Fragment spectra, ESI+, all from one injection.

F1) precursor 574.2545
149.096 [100] [C10H13O+], 313.154 [58] [C18H21N2O3+], 312.152 [54] [C23H20O+•], 167.107 [53] [C10H15O2+], 311.149 [47] [C16H23O6+], 150.099 [41], 331.165 [32] [C18H23N2O4+], 330.163 [28] [C23H22O2+•], 81.070 [27] [C6H9+], 168.110 [27]
Call: Ion formula probably C32H36N3O7+. Another ion of the same compound would help confirm this. Estimated probability 0.51. RT = 5.3 min

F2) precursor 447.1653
149.096 [100] [C10H13O+], 245.044 [66] [C13H9O5+], 263.055 [19] [C13H11O6+], 167.034 [12] [C8H7O4+], 93.070 [9] [C7H9+], 121.101 [9] [C9H13+], 147.081 [7] [C10H11O+], 233.044 [7] [C12H9O5+], 177.018 [5] [C9H5O4+], 251.127 [3]
Call: Ion formula probably C23H27O9+. Estimated probability 0.59. RT = 5.4 min

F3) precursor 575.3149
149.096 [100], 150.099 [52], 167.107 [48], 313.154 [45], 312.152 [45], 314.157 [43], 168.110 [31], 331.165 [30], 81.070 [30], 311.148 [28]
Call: Small ions: 81.070 C6H9+. RT = 5.3 min

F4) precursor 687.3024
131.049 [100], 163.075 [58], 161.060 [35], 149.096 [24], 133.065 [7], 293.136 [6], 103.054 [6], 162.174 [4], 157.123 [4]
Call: Small ions: 149.096 C10H13O+, 103.054 C8H7+. RT = 5.0 min

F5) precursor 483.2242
149.096 [100] [C10H13O+], 167.107 [37] [C10H15O2+], 81.070 [27] [C6H9+], 311.150 [22] [C16H23O6+], 293.138 [17] [C16H21O5+], 329.158 [15], 245.080 [15] [C14H13O4+], 165.054 [15] [C9H9O3+], 121.101 [12] [C9H13+], 263.091 [11] [C14H15O5+]
Call: Ion formula probably C24H35O10+. Another ion of the same compound would help confirm this. Estimated probability 0.77. RT = 4.9 min

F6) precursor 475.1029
163.039 [100] [C9H7O3+], 147.076 [29], 295.060 [12] [C17H11O5+], 130.050 [11], 151.039 [6] [C8H7O3+], 268.073 [6], 273.186 [4], 313.072 [4], 173.024 [4], 301.179 [3]
Call: Ion formula probably C26H19O9+. Estimated probability 0.75. RT = 5.5 min

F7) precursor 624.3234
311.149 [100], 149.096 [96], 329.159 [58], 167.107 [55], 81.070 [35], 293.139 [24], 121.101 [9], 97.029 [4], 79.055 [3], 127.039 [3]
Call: Candidate ion formulas, none certain: C28H50NO14+ 0.65. The first would be C28H46O14 as [M+NH4]+. Under C28H50NO14+: fragments: 329.159 C16H25O7+, 311.149 C16H23O6+, 293.139 C16H21O5+, 167.107 C10H15O2+, 149.096 C10H13O+, 121.101 C9H13+, 81.070 C6H9+. RT = 4.6 min

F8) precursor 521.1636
485.142 [100], 521.161 [37] [C23H30NaO12+ precursor], 503.153 [34] [C23H28NaO11+ (H2O lost)], 351.141 [3], 429.129 [2], 333.130 [2], 507.674 [2], 501.516 [2], 149.097 [2], 448.817 [2]
Call: Ion formula probably C23H30NaO12+. Estimated probability 0.83. RT = 4.9 min

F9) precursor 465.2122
149.096 [100] [C10H13O+], 465.213 [44] [C24H33O9+ precursor], 303.086 [25] [C16H15O6+], 245.080 [22] [C14H13O4+], 165.055 [16] [C9H9O3+], 263.092 [14] [C14H15O5+], 121.102 [13] [C9H13+], 167.107 [10] [C10H15O2+], 251.127 [9] [C14H19O4+], 137.060 [9] [C8H9O2+]
Call: Ion formula probably C24H33O9+. Estimated probability 0.79. RT = 4.9 min

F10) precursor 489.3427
309.278 [100] [C20H37O2+], 123.117 [93] [C9H15+], 81.070 [68] [C6H9+], 209.190 [67] [C14H25O+], 191.179 [54] [C14H23+], 95.086 [51] [C7H11+], 109.101 [46] [C8H13+], 85.065 [35] [C5H9O+], 291.268 [34] [C20H35O+], 227.201 [34] [C14H27O2+]
Call: Ion C26H49O8+, likely [M+H]+ of C26H48O8; structure open. Estimated probability 0.72. RT = 5.4 min

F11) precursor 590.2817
149.096 [100] [C10H13O+], 311.149 [41] [C16H23O6+], 167.107 [35] [C10H15O2+], 293.138 [23] [C16H21O5+], 167.070 [14] [C9H11O3+], 329.159 [12] [C16H25O7+], 81.070 [10] [C6H9+], 121.101 [7] [C9H13+], 177.054 [4] [C10H9O3+], 127.039 [4]
Call: Ion C27H44NO13+, likely [M+NH4]+ of C27H40O13; structure open. Estimated probability 0.78. RT = 4.4 min.
Ranked candidates for C27H40O13 [M+NH4]+: C=CC(C)(O)CCC=C(C)C(=O)OCC1OC(OCC(O)C(O)c2cc(OC)c(O)c(OC)c2)C(O)C(O)C1O, p=0.08 | COC(=O)C1=COC(OC2OC(CO)C(O)C(O)C2O)C2C(C)CC(OC(=O)C(C)=CCCC(C)=CCO)C12O, p=0.05 | something else, p=0.87

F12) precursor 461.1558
387.118 [100] [C19H19N2O7+ (C3H6O2 lost)], 369.108 [96] [C19H17N2O6+ (C3H8O3 lost)], 283.108 [77] [C16H15N2O3+], 204.066 [66] [C11H10NO3+], 301.118 [34] [C16H17N2O4+], 429.128 [18] [C21H21N2O8+ (CH4O lost)], 339.133 [17] [C19H19N2O4+], 325.119 [17] [C18H17N2O4+], 148.075 [14] [C9H10NO+], 136.076 [13] [C8H10NO+]
Call: Ion C22H25N2O9+, likely [M+H]+ of C22H24N2O9; structure open. Estimated probability 0.77. RT = 5.2 min

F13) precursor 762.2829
211.060 [100] [C10H11O5+], 97.029 [96] [C5H5O2+], 277.070 [77] [C14H13O6+], 181.049 [51] [C9H9O4+], 295.080 [37] [C14H15O7+], 313.092 [22] [C14H17O8+], 249.077 [12] [C13H13O5+], 166.000 [6]
Call: Ion C33H48NO19+, likely [M+NH4]+ of C33H44O19; structure open. Likely class: Tannins. Estimated probability 0.84. RT = 4.3 min

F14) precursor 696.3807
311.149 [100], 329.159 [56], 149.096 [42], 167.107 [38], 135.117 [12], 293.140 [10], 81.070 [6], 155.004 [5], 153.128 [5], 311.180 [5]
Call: Candidate ion formulas, none certain: C32H58NO15+ 0.83. The first would be C32H54O15 as [M+NH4]+. Under C32H58NO15+: fragments: 329.159 C16H25O7+, 311.180 C24H23+, 311.149 C16H23O6+, 293.140 C16H21O5+, 167.107 C10H15O2+, 153.128 C10H17O+, 149.096 C10H13O+, 135.117 C10H15+, 81.070 C6H9+. RT = 4.2 min

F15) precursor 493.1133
295.060 [100] [C17H11O5+], 139.039 [17] [C7H7O3+], 163.039 [15] [C9H7O3+], 277.049 [13] [C17H9O4+], 493.113 [10] [C26H21O10+ precursor], 181.049 [9] [C9H9O4+], 331.081 [5] [C17H15O7+], 464.021 [4], 149.817 [4], 68.930 [3]
Call: Ion formula probably C26H21O10+. May be an in-source fragment. Estimated probability 0.88. RT = 5.1 min

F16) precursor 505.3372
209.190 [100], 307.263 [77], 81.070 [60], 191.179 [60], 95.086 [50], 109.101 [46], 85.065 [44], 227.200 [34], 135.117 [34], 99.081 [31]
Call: Candidate ion formulas, none certain: C26H49O9+ 0.76. The first would be C26H48O9 as [M+H]+. Under C26H49O9+: main product ions: 307.263 C20H35O2+, 227.200 C14H27O2+, 209.190 C14H25O+, 191.179 C14H23+, 135.117 C10H15+, 109.101 C8H13+, 99.081 C6H11O+, 95.086 C7H11+, 85.065 C5H9O+, 81.070 C6H9+. RT = 4.8 min

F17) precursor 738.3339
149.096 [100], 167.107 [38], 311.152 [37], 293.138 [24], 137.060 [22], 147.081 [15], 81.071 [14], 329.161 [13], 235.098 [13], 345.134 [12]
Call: Candidate ion formulas, none certain: C36H52NO15+ 0.57. The first would be C36H48O15 as [M+NH4]+. Under C36H52NO15+: assigned ions: 345.134 C19H21O6+, 293.138 C16H21O5+, 235.098 C13H15O4+, 167.107 C10H15O2+, 149.096 C10H13O+, 147.081 C10H11O+, 137.060 C8H9O2+, 81.071 C6H9+. RT = 4.9 min

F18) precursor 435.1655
233.081 [100] [C13H13O4+], 417.154 [93] [C22H25O8+ (H2O lost)], 167.070 [81] [C9H11O3+], 181.049 [59] [C9H9O4+], 115.039 [32] [C5H7O3+], 133.049 [32] [C5H9O4+], 221.081 [26] [C12H13O4+], 116.043 [15], 235.097 [14] [C13H15O4+], 387.145 [14] [C21H23O7+ (CH4O2 lost)]
Call: Tentatively Ciwujiatone, COc1cc(C(=O)C2COC(c3cc(OC)c(O)c(OC)c3)C2CO)cc(OC)c1O (C22H26O9, [M+H]+). Likely class: Furanoid lignans. Estimated probability 0.55. RT = 4.3 min.
Ranked candidates for C22H26O9 [M+H]+: Ciwujiatone, COc1cc(C(=O)C2COC(c3cc(OC)c(O)c(OC)c3)C2CO)cc(OC)c1O, p=0.55 | something else, p=0.45

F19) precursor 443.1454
204.066 [100] [C11H10NO3+], 339.134 [14] [C19H19N2O4+], 136.076 [13] [C8H10NO+], 122.060 [11] [C7H8NO+], 172.039 [9] [C10H6NO2+], 148.076 [3], 311.138 [2], 189.127 [1], 210.941 [1], 82.879 [1]
Call: Ion formula probably C22H23N2O8+. Another ion of the same compound would help confirm this. Estimated probability 0.76. RT = 5.2 min

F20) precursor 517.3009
149.096 [100] [C10H13O+], 311.149 [57] [C16H23O6+], 167.107 [47] [C10H15O2+], 329.159 [41] [C16H25O7+], 135.117 [32] [C10H15+], 81.070 [27] [C6H9+], 293.138 [26], 517.300 [17] [C26H45O10+ precursor], 153.127 [13] [C10H17O+], 121.101 [12] [C9H13+]
Call: Ion formula probably C26H45O10+. Another ion of the same compound would help confirm this. Estimated probability 0.54. RT = 4.7 min

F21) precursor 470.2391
142.086 [100] [C7H12NO2+], 470.246 [19], 124.076 [10] [C7H10NO+], 82.873 [5], 149.097 [5] [C10H13O+], 435.951 [5], 125.943 [4], 311.145 [4], 129.994 [4]
Call: Ion formula probably C23H36NO9+. A better scan would help confirm this. Estimated probability 0.72. RT = 4.6 min

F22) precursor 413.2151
413.216 [100] [C19H34NaO8+ precursor], 203.053 [55] [C6H12NaO6+], 233.150 [13] [C13H22NaO2+], 177.055 [7] [C10H9O3+], 70.890 [2], 395.137 [2], 219.066 [2], 189.857 [2]
Call: Ion formula probably C19H34NaO8+. Estimated probability 0.73. RT = 4.3 min

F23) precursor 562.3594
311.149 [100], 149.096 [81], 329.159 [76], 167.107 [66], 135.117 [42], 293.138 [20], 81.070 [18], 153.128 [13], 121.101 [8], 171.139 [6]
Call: Small ions: 153.128 C10H17O+, 135.117 C10H15+, 121.101 C9H13+, 81.070 C6H9+. RT = 4.7 min

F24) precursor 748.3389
97.029 [100] [C5H5O2+], 115.039 [51] [C5H7O3+], 263.128 [46] [C15H19O4+], 299.148 [25] [C15H23O6+], 245.117 [24] [C15H17O3+], 217.122 [17] [C14H17O2+], 149.096 [17] [C10H13O+], 281.138 [17] [C15H21O5+], 167.107 [7] [C10H15O2+], 443.191 [5] [C21H31O10+]
Call: Ion C34H54NO17+, likely [M+NH4]+ of C34H50O17; structure open. Estimated probability 0.85. RT = 4.7 min

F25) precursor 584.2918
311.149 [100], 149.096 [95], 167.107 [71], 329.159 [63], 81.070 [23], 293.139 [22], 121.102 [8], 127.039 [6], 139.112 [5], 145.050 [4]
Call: Candidate ion formulas, none certain: C25H46NO14+ 0.86. The first would be C25H42O14 as [M+NH4]+. Under C25H46NO14+: assigned ions: 329.159 C16H25O7+, 311.149 C16H23O6+, 293.139 C16H21O5+, 167.107 C10H15O2+, 149.096 C10H13O+, 145.050 C6H9O4+, 139.112 C9H15O+, 127.039 C6H7O3+, 121.102 C9H13+, 81.070 C6H9+. RT = 4.1 min

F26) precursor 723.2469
473.126 [100] [C18H26NaO13+], 273.110 [18] [C14H18NaO4+], 472.119 [17], 723.247 [17] [C32H44NaO17+ precursor], 331.100 [9] [C12H20NaO9+], 185.042 [8] [C6H10NaO5+], 169.047 [5] [C6H10NaO4+], 141.052 [3], 315.105 [3], 199.036 [3]
Call: Ion C32H44NaO17+, likely [M+Na]+ of C32H44O17; structure open. Estimated probability 0.85. RT = 5.2 min

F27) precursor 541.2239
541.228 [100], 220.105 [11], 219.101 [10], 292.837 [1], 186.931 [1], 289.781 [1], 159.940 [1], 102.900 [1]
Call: Ion formula C24H38NaO12+; adduct and structure open. A better scan would help confirm this. RT = 4.3 min

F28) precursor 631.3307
631.330 [100] [C29H52NaO13+ precursor], 587.341 [60] [C28H52NaO11+ (CO2 lost)], 365.268 [13], 383.279 [9], 163.039 [9] [C9H7O3+], 613.322 [8] [C29H50NaO12+ (H2O lost)], 569.330 [8] [C28H50NaO10+ (CH2O3 lost)], 527.318 [6] [C26H48NaO9+], 141.032 [6]
Call: Ion C29H52NaO13+, likely [M+Na]+ of C29H52O13; structure open. Estimated probability 0.80. RT = 5.2 min

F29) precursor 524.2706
147.117 [100] [C11H15+], 107.086 [67] [C8H11+], 145.050 [46] [C6H9O4+], 85.029 [41] [C4H5O2+], 105.070 [31] [C8H9+], 165.128 [26] [C11H17O+], 127.039 [19] [C6H7O3+], 121.101 [15] [C9H13+], 163.060 [14] [C6H11O5+], 109.102 [13] [C8H13+]
Call: Ion formula probably C23H42NO12+. Estimated probability 0.68. RT = 4.2 min

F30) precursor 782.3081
111.044 [100] [C6H7O2+], 83.050 [58] [C5H7O+], 171.065 [48] [C8H11O4+], 231.086 [29] [C10H15O6+], 129.054 [10] [C6H9O3+], 205.071 [5] [C8H13O6+], 277.107 [5] [C15H17O5+], 127.040 [4] [C6H7O3+], 261.113 [4], 85.029 [3]
Call: Ion C33H52NO20+, likely [M+NH4]+ of C33H48O20; structure open. A better scan would help confirm this. Estimated probability 0.72. RT = 4.9 min

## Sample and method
Sample origin: Salvia apiana
Acquired on: Orbitrap Fusion
Material: leaf
Setting: botanical garden, adult live plants
Dataset: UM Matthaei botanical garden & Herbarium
